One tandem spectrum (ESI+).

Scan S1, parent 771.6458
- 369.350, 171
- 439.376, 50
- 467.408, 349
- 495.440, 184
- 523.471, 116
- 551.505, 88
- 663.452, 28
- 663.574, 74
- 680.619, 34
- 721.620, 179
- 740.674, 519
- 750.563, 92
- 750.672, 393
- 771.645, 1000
Best ion formula, uncertain: C47H88NaO6+. This ion alone may not settle the call. RT 9.9 min.

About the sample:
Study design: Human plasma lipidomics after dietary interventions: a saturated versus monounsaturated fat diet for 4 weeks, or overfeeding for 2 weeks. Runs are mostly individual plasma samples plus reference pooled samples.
Run type: pooled QC
Dataset: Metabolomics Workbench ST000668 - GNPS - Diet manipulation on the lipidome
